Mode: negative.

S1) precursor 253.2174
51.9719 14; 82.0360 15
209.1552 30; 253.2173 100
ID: Ion C16H29O2-, likely [M-H]- of C16H30O2; structure open. Retention 1146 s. Collision energy 77.
Fragment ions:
209.1552 C13H21O2- (C3H8 lost)
253.2173 C16H29O2- precursor

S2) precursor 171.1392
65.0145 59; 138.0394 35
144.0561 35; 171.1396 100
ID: Ion formula C10H19O2-; adduct and structure open. Retention 1147 s. Collision energy 77.

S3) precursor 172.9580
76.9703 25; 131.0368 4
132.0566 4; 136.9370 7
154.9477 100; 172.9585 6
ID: Tentative composition C2H5O5S2-. A better scan would help confirm this. Retention 1148 s. Collision energy 77.
Fragment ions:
76.9703 CHO2S- (CH4O3S lost)
136.9370 C2HO3S2- (2 H2O lost)
154.9477 C2H3O4S2- (H2O lost)
172.9585 C2H5O5S2- precursor

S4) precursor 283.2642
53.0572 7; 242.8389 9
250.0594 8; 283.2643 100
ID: Ion formula C18H35O2-; adduct and structure open. Retention 1149 s. Collision energy 77.

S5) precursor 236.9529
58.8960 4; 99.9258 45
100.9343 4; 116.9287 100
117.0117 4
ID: Likely inorganic or metal-containing ion. A better scan would help confirm this. Retention 1146 s. Collision energy 77.

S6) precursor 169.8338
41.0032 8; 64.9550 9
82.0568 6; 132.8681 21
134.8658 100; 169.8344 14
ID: Likely inorganic or metal-containing ion. Retention 1153 s. Collision energy 77.

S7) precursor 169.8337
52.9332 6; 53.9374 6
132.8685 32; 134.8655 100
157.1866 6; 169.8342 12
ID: Likely inorganic or metal-containing ion. Retention 1145 s. Collision energy 77.

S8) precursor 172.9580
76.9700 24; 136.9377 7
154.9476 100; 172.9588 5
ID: Tentative composition C2H5O5S2-. A better scan would help confirm this. Retention 1152 s. Collision energy 77.
Fragment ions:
76.9700 CHO2S- (CH4O3S lost)
136.9377 C2HO3S2- (2 H2O lost)
154.9476 C2H3O4S2- (H2O lost)
172.9588 C2H5O5S2- precursor

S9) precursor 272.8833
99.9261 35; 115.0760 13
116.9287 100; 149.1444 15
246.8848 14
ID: Likely inorganic or metal-containing ion. Retention 1151 s. Collision energy 77.

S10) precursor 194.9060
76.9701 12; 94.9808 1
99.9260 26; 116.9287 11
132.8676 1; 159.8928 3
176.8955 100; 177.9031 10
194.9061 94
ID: Likely inorganic or metal-containing ion. Retention 1151 s. Collision energy 77.

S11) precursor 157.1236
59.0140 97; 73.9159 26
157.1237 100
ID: Ion C9H17O2-, likely [M-H]- of C9H18O2; structure open. A better scan would help confirm this. The spectrum may be mixed. Retention 1147 s. Collision energy 77.
Structure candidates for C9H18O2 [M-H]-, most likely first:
3,5,5-trimethyl-hexanoic acid, CC(CC(=O)O)CC(C)(C)C (0.16)
something else (0.84)
Fragment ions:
59.0140 C2H3O2- (C7H14 lost)
157.1237 C9H17O2- precursor

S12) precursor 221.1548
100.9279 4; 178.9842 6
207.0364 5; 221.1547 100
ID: Tentative composition C14H21O2-. May be an in-source fragment. Retention 1148 s. Collision energy 77.

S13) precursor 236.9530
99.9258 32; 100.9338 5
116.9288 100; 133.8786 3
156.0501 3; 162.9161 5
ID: Likely inorganic or metal-containing ion. A better scan would help confirm this. Retention 1149 s. Collision energy 77.

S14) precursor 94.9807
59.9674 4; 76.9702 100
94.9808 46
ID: Ion formula CH3O3S-; adduct and structure open. A better scan would help confirm this. Retention 1150 s. Collision energy 77.
Structure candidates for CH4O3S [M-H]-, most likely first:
C=S(=O)(O)O (0.14)
Methanesulfonic acid, CS(=O)(=O)O (0.06)
hydroxymethanesulfinic acid, O=S(O)CO (0.04)
something else (0.76)
Fragment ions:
76.9702 CHO2S- (H2O lost)
94.9808 CH3O3S- precursor

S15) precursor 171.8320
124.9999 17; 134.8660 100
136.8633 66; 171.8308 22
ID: Likely inorganic or metal-containing ion. A better scan would help confirm this. Retention 1148 s. Collision energy 77.

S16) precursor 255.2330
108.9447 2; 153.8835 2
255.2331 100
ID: Ion formula C16H31O2-; adduct and structure open. A better scan would help confirm this. Retention 1149 s. Collision energy 77.

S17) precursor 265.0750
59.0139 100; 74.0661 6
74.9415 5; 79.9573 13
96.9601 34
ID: Tentative composition C10H17O6S-. A better scan would help confirm this. Retention 1152 s. Collision energy 77.
Fragment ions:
59.0139 C2H3O2-
96.9601 HO4S-

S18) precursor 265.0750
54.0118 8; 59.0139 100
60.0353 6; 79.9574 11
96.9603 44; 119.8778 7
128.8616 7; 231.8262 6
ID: Tentative composition C10H17O6S-. A better scan would help confirm this. Retention 1148 s. Collision energy 77.
Fragment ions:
59.0139 C2H3O2-
96.9603 HO4S-

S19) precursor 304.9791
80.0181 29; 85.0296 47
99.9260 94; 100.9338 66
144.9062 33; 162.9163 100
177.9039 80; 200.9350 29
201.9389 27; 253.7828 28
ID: Likely inorganic or metal-containing ion. Retention 1146 s. Collision energy 77.

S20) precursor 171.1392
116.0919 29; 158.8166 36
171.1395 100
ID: Ion formula C10H19O2-; adduct and structure open. A better scan would help confirm this. Retention 1151 s. Collision energy 77.

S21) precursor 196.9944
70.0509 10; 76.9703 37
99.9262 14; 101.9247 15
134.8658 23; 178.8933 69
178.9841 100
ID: Likely inorganic or metal-containing ion. The spectrum may be mixed. Retention 1148 s. Collision energy 77.

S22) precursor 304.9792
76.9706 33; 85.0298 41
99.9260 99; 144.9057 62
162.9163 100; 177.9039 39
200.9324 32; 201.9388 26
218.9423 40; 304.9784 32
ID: Likely inorganic or metal-containing ion. Retention 1150 s. Collision energy 77.

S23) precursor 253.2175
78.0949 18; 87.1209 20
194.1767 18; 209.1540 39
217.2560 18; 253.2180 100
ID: Ion C16H29O2-, likely [M-H]- of C16H30O2; structure open. Retention 1150 s. Collision energy 77.

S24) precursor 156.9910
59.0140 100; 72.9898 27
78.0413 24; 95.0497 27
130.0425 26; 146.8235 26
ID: Mass differences fit H3PO4 to 59.0140. The spectrum may be mixed. Retention 1153 s. Collision energy 77.

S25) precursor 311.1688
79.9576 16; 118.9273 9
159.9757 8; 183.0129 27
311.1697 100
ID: Likely C11-LAS, CCCCCCC(CCCC)c1ccc(S(=O)(=O)O)cc1 or a close isomer (C17H28O3S, [M-H]-). Class: Benzene and substituted derivatives. Retention 1145 s. Collision energy 77.
Structure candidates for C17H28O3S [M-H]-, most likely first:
C11-LAS, CCCCCCC(CCCC)c1ccc(S(=O)(=O)O)cc1 (0.14)
4-undecan-3-ylbenzenesulfonic acid, CCCCCCCCC(CC)c1ccc(S(=O)(=O)O)cc1 (0.06)
2-undecan-4-ylbenzenesulfonic acid, CCCCCCCC(CCC)c1ccccc1S(=O)(=O)O (0.04)
4-undecylbenzenesulfonic acid, CCCCCCCCCCCc1ccc(S(=O)(=O)O)cc1 (0.03)
something else (0.73)
Fragment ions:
183.0129 C8H7O3S-
311.1697 C17H27O3S- precursor

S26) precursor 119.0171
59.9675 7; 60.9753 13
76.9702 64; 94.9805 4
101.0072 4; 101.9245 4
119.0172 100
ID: Tentative composition C4H7O2S-. Class: Sulfonyls. Retention 1150 s. Collision energy 77.
Fragment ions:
60.9753 CHOS- (C3H6O lost)
76.9702 CHO2S- (C3H6 lost)
101.0072 C4H5OS- (H2O lost)
119.0172 C4H7O2S- precursor

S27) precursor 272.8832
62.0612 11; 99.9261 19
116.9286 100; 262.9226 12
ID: Likely inorganic or metal-containing ion. Retention 1148 s. Collision energy 77.

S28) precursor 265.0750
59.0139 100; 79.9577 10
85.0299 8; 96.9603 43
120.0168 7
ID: Ion formula C10H17O6S-; adduct and structure open. A better scan would help confirm this. Retention 1145 s. Collision energy 77.
Fragment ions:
59.0139 C2H3O2-
85.0299 C4H5O2-
96.9603 HO4S-

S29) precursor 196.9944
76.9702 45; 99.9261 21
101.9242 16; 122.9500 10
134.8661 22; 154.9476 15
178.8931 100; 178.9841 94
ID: Likely inorganic or metal-containing ion. The spectrum may be mixed. Retention 1151 s. Collision energy 77.

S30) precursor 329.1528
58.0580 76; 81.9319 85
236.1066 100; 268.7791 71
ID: Ion formula C17H26ClO4-; adduct and structure open. Another ion of the same compound would help confirm this. Much of the strong signal is not assigned to this ion. Retention 1150 s. Collision energy 77.

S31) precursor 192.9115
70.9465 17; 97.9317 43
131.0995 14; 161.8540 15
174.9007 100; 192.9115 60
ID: Likely inorganic or metal-containing ion. A better scan would help confirm this. Retention 1147 s. Collision energy 77.

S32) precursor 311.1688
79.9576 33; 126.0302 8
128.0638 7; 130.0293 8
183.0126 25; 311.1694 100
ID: [M-H]- of C17H28O3S; a weak lead is C11-LAS, CCCCCCC(CCCC)c1ccc(S(=O)(=O)O)cc1 or something close to it. Class: Benzene and substituted derivatives. Retention 1152 s. Collision energy 77.
Fragment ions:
128.0638 C10H8-•
183.0126 C8H7O3S-
311.1694 C17H27O3S- precursor

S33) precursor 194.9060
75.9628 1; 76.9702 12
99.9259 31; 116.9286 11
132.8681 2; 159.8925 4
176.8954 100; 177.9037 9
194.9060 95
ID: Likely inorganic or metal-containing ion. Retention 1147 s. Collision energy 77.

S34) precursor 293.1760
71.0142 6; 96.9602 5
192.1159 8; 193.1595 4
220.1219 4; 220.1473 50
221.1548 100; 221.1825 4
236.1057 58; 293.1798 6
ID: Likely CC(C)(C)C1=CC(O)(CCC(=O)O)C=C(C(C)(C)C)C1=O or a close isomer (C17H26O4, [M-H]-). Class: Prenol lipids. Retention 1148 s. Collision energy 77.
Structure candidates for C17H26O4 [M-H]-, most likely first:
CC(C)(C)C1=CC(O)(CCC(=O)O)C=C(C(C)(C)C)C1=O (0.43)
something else (0.57)
Fragment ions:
71.0142 C3H3O2-
193.1595 C13H21O-
220.1473 C14H20O2-•
221.1548 C14H21O2- (C3H4O2 lost)
236.1057 C13H16O4-•

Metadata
Organism or sample type: Escherichia coli
Acquired on: Thermo Orbitrap Exploris 240
Treatment: untreated growth control
Strain: clinical isolate
Material: bacterial cell pellet
Time: 2 h
Sample metadata: timepoint: 2h; sample source: E coli bacteria medium supernatant
Dataset: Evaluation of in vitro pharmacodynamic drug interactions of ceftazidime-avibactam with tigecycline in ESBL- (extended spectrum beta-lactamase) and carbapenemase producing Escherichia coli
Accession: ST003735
